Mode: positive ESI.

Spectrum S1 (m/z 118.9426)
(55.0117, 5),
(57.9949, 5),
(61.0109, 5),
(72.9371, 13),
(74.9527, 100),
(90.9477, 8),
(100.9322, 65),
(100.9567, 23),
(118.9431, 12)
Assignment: Likely inorganic or metal-containing ion. Eluted at 68 s.

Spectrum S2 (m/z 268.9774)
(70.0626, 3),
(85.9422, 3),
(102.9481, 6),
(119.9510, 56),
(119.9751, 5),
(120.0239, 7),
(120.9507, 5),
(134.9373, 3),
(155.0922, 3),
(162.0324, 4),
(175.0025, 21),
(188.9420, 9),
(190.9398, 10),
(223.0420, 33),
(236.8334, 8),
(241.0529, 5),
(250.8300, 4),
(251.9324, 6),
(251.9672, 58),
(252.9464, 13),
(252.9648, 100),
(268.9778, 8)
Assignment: Likely inorganic or metal-containing ion. Eluted at 71 s.

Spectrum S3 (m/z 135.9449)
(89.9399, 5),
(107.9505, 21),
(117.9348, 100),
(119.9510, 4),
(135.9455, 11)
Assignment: Likely inorganic or metal-containing ion. Eluted at 84 s.

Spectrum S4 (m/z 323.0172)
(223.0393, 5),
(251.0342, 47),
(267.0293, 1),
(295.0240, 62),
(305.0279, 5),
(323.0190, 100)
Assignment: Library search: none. Candidate ion formulas, none certain: C9H11N2O9S+ 0.26; C11H8N4O6P+ 0.16. Losses from the precursor: CO to 295.0240. Eluted at 87 s.

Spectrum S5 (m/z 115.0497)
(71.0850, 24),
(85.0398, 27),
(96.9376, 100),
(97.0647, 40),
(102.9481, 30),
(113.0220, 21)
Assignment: Tentative composition C4H7N2O2+. Some main peaks are unassigned, so the spectrum may be mixed. Eluted at 92 s.

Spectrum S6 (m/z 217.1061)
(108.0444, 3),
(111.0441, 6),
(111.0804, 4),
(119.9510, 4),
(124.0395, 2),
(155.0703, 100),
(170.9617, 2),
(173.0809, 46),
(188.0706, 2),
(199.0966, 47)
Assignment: Tentative composition C10H17O5+. The call may need more than this one scan. Eluted at 103 s.
Possible structures (probability): 0.09 bis(2-hydroxyethyl) hexanedioate, O=C(CCCCC(=O)OCCO)OCCO as [M+H-H2O]+ | 0.09 Lactone G (AA-DEG), O=C1CCCCC(=O)OCCOCCO1 as [M+H]+ | 0.06 6-[2-(2-hydroxyethoxy)ethoxy]-6-oxohexanoic acid, O=C(O)CCCCC(=O)OCCOCCO as [M+H-H2O]+ | 0.76 something else

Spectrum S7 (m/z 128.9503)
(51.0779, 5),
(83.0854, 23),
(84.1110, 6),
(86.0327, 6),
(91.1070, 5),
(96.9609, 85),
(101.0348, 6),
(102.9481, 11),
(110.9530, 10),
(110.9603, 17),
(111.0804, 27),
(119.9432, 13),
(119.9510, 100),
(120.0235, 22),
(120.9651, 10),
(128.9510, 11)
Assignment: Tentative composition C2H3Cl2O2+. Some main peaks are unassigned, so the spectrum may be mixed. Eluted at 104 s.

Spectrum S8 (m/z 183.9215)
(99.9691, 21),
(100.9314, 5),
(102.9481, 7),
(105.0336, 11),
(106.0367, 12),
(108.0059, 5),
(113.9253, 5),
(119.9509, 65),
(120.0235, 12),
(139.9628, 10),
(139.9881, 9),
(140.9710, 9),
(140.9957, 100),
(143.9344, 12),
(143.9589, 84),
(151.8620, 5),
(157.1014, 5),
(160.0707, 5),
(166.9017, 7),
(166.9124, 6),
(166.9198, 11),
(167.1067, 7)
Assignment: Likely inorganic or metal-containing ion. Eluted at 110 s.

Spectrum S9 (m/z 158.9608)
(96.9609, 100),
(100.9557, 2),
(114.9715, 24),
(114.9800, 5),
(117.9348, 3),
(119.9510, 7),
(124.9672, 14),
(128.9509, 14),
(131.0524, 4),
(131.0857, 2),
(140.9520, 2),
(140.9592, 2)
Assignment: Likely inorganic or metal-containing ion. Eluted at 112 s.

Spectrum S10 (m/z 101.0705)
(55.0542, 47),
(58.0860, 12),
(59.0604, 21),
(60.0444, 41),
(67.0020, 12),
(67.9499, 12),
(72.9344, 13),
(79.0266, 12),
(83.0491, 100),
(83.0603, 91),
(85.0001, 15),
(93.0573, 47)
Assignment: Tentative composition C4H9N2O+. The call may need more than this one scan. Some main peaks are unassigned, so the spectrum may be mixed. Eluted at 114 s.

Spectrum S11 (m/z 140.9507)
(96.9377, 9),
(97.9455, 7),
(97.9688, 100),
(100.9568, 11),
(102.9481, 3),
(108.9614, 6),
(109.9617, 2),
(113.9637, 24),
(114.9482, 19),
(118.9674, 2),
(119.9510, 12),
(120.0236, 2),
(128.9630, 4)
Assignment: Likely inorganic or metal-containing ion. Eluted at 115 s.

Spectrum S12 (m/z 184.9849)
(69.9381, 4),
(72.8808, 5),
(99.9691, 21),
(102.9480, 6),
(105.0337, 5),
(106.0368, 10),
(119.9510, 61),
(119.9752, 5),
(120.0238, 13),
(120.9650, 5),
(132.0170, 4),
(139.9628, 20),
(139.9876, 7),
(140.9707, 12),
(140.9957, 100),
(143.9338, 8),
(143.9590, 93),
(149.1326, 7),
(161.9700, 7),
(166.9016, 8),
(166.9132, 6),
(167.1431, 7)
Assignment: Likely inorganic or metal-containing ion. Eluted at 115 s.

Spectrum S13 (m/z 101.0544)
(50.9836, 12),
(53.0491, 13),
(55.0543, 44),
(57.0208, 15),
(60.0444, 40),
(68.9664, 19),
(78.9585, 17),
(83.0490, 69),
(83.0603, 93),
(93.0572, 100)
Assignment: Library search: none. No confident formula. Eluted at 119 s.

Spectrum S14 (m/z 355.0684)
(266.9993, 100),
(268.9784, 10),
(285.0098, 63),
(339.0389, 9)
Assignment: Likely siloxane background ion. Eluted at 130 s.

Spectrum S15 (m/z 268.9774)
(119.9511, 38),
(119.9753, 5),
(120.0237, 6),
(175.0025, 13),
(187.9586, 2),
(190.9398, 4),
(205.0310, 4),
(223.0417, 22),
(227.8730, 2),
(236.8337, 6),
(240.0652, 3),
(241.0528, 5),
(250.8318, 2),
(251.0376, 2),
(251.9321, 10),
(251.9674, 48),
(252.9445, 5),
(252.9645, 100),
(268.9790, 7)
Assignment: Likely inorganic or metal-containing ion. Eluted at 134 s.

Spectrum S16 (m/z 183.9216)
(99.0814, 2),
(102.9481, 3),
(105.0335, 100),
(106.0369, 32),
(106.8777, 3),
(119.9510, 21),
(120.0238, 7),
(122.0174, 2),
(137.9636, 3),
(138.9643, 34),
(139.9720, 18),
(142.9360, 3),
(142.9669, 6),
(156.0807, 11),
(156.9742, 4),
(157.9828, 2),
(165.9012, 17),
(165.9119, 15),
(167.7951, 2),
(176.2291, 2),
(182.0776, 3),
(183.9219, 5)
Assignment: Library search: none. No confident formula. Losses from the precursor: H2O to 165.9119. Eluted at 145 s.

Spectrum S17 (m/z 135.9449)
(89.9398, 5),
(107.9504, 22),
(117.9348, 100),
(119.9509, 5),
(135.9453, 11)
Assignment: Likely inorganic or metal-containing ion. Eluted at 146 s.

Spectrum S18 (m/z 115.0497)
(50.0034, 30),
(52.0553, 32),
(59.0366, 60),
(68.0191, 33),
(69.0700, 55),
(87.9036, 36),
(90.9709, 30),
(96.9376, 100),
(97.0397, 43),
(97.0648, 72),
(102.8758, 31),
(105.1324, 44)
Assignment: Ion C4H7N2O2+, likely [M+H]+ of C4H6N2O2; structure open. Some main peaks are unassigned, so the spectrum may be mixed. Eluted at 155 s.

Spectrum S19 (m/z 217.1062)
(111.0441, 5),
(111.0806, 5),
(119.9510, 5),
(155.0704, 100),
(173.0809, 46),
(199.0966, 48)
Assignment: Tentative composition C10H17O5+. The call may need more than this one scan. Eluted at 166 s.
Possible structures (probability): 0.09 bis(2-hydroxyethyl) hexanedioate, O=C(CCCCC(=O)OCCO)OCCO as [M+H-H2O]+ | 0.09 Lactone G (AA-DEG), O=C1CCCCC(=O)OCCOCCO1 as [M+H]+ | 0.06 6-[2-(2-hydroxyethoxy)ethoxy]-6-oxohexanoic acid, O=C(O)CCCCC(=O)OCCOCCO as [M+H-H2O]+ | 0.76 something else

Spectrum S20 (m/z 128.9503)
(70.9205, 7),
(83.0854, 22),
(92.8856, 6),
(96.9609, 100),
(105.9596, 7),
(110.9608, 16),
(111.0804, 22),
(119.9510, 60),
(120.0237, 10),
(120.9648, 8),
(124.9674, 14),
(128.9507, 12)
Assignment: Ion C2H3Cl2O2+, likely [M+H]+ of C2H2Cl2O2; structure open. Some main peaks are unassigned, so the spectrum may be mixed. Eluted at 167 s.

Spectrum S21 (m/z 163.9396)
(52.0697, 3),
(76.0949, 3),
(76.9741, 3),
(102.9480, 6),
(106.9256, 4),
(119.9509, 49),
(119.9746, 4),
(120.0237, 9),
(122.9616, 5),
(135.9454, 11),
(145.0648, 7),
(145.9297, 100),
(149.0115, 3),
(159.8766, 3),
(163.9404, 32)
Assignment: Likely inorganic or metal-containing ion. Eluted at 172 s.

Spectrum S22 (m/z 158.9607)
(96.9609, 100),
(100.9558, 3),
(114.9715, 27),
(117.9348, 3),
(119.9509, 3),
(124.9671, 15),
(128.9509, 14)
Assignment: Likely inorganic or metal-containing ion. Eluted at 175 s.

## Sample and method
Source given for the study: environmental samples
Mass spectrometer: LTQ Orbitrap Velos Pro
Setting: Laurel stream
Material: stream water
Microcosm type: biotic
Time: day 21
Health: hydraulic fracturing impacted
Treatment: DBNPA biocide
Data set: The impacts of the biocide 2-2-dibromo-3-nitrilopropionamide on microbial community structure and degradation potential in streams impacted by hydraulic fracturing activity
